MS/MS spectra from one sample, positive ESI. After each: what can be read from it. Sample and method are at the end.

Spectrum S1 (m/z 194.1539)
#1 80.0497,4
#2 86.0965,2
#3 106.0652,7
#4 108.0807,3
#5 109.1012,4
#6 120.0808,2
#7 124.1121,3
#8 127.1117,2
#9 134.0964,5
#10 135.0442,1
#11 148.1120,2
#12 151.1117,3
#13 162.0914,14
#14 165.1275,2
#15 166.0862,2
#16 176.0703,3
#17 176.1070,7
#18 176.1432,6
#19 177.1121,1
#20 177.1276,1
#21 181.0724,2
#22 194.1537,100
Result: Likely formula C12H19NO ([M+H]+, ion C12H20NO+). RT 150 s.
Fragment ions: 80.0497: C5H6N+ | 86.0965: C5H12N+ | 106.0652: C7H8N+ (C5H12O lost) | 108.0807: C7H10N+ (C5H10O lost) | 109.1012: C8H13+ (C4H7NO lost) | 120.0808: C8H10N+ (C4H10O lost) | 124.1121: C8H14N+ (C4H6O lost) | 127.1117: C8H15O+ (C4H5N lost) | 134.0964: C9H12N+ (C3H8O lost) | 148.1120: C10H14N+ (C2H6O lost) | 151.1117: C10H15O+ (C2H5N lost) | 165.1275: C11H17O+ (CH3N lost) | 176.1432: C12H18N+ (H2O lost) | 177.1276: C12H17O+ (NH3 lost) | 194.1537: C12H20NO+ precursor

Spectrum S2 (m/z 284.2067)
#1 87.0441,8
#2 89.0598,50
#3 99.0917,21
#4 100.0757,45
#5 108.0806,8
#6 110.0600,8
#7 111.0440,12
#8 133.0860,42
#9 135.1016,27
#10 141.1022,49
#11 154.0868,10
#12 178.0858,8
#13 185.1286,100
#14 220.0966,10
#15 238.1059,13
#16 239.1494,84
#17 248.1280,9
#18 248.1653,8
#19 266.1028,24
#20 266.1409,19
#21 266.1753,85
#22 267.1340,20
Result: Composition C12H30NO6+; not identified further. A better scan would help confirm this. RT 151 s.

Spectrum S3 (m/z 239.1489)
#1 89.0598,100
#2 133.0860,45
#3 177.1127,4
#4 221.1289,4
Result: [M+H]+ of C10H22O6, probably pentaethylene glycol, OCCOCCOCCOCCOCCO. Likely class: Organooxygen compounds. RT 153 s.
Fragment ions: 89.0598: C4H9O2+ from *CCOCCO | 133.0860: C6H13O3+ from *CCOCCOCCO | 177.1127: C8H17O4+ from *CCOCCOCCOCCO
Chance of each structure for C10H22O6 [M+H]+: pentaethylene glycol, OCCOCCOCCOCCOCCO: 0.90 | other: 0.10

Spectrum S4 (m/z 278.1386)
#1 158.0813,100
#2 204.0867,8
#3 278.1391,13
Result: Best ion formula, uncertain: C15H20NO4+. RT 154 s.
Fragment ions: 158.0813: C7H12NO3+ | 278.1391: C15H20NO4+ precursor

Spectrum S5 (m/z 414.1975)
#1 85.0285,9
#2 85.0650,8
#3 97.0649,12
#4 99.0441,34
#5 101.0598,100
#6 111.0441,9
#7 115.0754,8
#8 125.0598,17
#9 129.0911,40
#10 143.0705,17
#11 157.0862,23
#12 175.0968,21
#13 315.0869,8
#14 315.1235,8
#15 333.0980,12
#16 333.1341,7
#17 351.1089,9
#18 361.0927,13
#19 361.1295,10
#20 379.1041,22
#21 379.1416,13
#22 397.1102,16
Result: Best ion formula, uncertain: C16H32NO11+. RT 156 s.
Fragment ions: 85.0285: C4H5O2+ | 85.0650: C5H9O+ | 97.0649: C6H9O+ | 99.0441: C5H7O2+ | 101.0598: C5H9O2+ | 111.0441: C6H7O2+ | 115.0754: C6H11O2+ | 125.0598: C7H9O2+ | 129.0911: C7H13O2+ | 143.0705: C7H11O3+ | 157.0862: C8H13O3+ | 175.0968: C8H15O4+

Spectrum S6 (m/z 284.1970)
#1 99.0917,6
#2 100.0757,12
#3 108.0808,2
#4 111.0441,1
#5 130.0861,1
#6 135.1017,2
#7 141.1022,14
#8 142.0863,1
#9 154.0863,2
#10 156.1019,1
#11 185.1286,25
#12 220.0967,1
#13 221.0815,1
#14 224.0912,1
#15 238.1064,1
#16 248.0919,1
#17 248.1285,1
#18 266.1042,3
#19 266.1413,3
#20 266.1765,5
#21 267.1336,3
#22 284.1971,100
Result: Likely formula C14H25N3O3 ([M+H]+, ion C14H26N3O3+). RT 156 s.
Fragment ions: 99.0917: C5H11N2+ | 100.0757: C5H10NO+ | 108.0808: C7H10N+ | 111.0441: C6H7O2+ | 130.0861: C6H12NO2+ | 135.1017: C6H15O3+ | 141.1022: C7H13N2O+ | 142.0863: C7H12NO2+ | 154.0863: C8H12NO2+ | 156.1019: C8H14NO2+ | 185.1286: C9H17N2O2+ (C5H9NO lost) | 284.1971: C14H26N3O3+ precursor

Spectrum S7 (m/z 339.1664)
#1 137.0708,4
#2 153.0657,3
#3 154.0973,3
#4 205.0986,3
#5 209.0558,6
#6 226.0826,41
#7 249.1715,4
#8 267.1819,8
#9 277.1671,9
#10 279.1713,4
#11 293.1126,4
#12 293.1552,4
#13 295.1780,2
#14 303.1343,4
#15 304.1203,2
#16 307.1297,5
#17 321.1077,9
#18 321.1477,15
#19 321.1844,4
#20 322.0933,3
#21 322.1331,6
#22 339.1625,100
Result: Low-mass fragments fit 154.0973 C7H12N3O+, 153.0657 C7H9N2O2+, 137.0708 C7H9N2O+. RT 157 s.

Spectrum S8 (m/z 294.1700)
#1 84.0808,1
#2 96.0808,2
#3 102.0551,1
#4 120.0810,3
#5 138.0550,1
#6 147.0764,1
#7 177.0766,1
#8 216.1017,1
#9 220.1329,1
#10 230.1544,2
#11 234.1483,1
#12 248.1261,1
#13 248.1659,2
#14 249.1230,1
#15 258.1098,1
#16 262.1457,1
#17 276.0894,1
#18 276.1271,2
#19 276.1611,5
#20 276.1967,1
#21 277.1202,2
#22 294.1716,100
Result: Composition C16H24NO4+; not identified further. RT 159 s.

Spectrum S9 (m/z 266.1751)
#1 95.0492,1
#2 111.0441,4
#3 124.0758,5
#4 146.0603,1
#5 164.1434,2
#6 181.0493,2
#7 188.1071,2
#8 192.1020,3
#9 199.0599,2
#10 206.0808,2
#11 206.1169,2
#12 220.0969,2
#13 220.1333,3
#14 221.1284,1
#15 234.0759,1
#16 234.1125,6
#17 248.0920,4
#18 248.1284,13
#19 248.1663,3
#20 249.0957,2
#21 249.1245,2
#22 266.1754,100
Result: Best ion formula, uncertain: C15H24NO3+. RT 160 s.

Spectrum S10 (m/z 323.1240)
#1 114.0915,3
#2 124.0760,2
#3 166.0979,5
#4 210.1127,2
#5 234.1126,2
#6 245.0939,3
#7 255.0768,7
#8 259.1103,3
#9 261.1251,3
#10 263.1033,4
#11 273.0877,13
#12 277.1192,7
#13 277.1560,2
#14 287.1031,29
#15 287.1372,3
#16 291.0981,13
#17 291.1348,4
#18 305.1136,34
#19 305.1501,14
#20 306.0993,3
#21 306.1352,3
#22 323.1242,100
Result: Likely formula C15H18N2O6 ([M+H]+, ion C15H19N2O6+). RT 161 s.
Fragment ions: 114.0915: C6H12NO+ | 124.0760: C7H10NO+ | 210.1127: C11H16NO3+ | 234.1126: C13H16NO3+ (C2H3NO3 lost) | 255.0768: C14H11N2O3+ (CH8O3 lost) | 263.1033: C13H15N2O4+ (C2H4O2 lost) | 273.0877: C14H13N2O4+ (CH6O2 lost) | 277.1192: C14H17N2O4+ (CH2O2 lost) | 287.1031: C15H15N2O4+ (2 H2O lost) | 291.0981: C14H15N2O5+ (CH4O lost) | 305.1136: C15H17N2O5+ (H2O lost) | 323.1242: C15H19N2O6+ precursor

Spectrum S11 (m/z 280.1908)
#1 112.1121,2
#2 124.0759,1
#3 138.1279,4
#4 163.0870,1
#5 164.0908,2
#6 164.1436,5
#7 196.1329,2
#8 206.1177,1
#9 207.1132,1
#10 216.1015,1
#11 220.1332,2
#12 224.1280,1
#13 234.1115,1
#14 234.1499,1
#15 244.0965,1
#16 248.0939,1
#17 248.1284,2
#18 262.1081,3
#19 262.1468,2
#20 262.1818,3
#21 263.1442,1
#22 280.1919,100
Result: Likely formula C16H25NO3 ([M+H]+, ion C16H26NO3+). RT 162 s.

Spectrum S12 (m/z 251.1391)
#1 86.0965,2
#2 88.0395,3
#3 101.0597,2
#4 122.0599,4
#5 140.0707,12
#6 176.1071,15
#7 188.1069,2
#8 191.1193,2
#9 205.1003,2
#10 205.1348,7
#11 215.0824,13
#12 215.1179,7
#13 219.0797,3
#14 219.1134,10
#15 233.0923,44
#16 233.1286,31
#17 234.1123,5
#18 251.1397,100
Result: Likely formula C13H18N2O3 ([M+H]+, ion C13H19N2O3+). RT 163 s.
Fragment ions: 86.0965: C5H12N+ | 88.0395: C3H6NO2+ | 101.0597: C5H9O2+ | 122.0599: C7H8NO+ | 140.0707: C7H10NO2+ | 176.1071: C11H14NO+ (C2H5NO2 lost) | 188.1069: C12H14NO+ (CH5NO2 lost) | 215.1179: C13H15N2O+ (2 H2O lost) | 219.1134: C12H15N2O2+ (CH4O lost) | 233.1286: C13H17N2O2+ (H2O lost) | 234.1123: C13H16NO3+ (NH3 lost) | 251.1397: C13H19N2O3+ precursor

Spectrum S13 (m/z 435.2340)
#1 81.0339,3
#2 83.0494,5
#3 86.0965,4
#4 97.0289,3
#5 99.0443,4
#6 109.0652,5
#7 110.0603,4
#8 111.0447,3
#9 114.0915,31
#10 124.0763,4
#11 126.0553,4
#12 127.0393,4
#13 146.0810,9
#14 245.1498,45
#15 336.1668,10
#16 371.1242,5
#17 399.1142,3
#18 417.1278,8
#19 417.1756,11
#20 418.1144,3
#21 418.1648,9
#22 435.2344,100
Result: Tentative formulas, best first: C19H35N2O9+, score 0.18. Low-mass fragments fit 146.0810 C6H12NO3+, 127.0393 C6H7O3+, 126.0553 C6H8NO2+, 114.0915 C6H12NO+, 110.0603 C6H8NO+, 109.0652 C7H9O+, 99.0443 C5H7O2+, 97.0289 C5H5O2+, 86.0965 C5H12N+, 83.0494 C5H7O+, 81.0339 C5H5O+. RT 165 s.

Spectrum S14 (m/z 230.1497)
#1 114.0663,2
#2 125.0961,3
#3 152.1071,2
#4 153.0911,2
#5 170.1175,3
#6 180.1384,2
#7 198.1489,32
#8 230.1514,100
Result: Low-mass fragments fit 170.1175 C9H16NO2+, 153.0911 C9H13O2+, 152.1071 C9H14NO+, 125.0961 C8H13O+, 114.0663 C4H8N3O+. RT 166 s.

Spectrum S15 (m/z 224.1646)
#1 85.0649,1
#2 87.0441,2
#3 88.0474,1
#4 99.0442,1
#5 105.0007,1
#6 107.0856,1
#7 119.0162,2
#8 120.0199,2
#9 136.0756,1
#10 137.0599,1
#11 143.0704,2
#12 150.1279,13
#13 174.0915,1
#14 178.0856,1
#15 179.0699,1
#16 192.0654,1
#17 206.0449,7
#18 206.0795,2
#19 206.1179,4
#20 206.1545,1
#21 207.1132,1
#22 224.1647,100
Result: Best ion formula, uncertain: C13H22NO2+. RT 166 s.

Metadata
Acquired on: Q Exactive
Study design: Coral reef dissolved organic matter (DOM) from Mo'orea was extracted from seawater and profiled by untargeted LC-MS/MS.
Method: Q Exactive LC-MS/MS, PPL extract
Run type: standard
Dataset: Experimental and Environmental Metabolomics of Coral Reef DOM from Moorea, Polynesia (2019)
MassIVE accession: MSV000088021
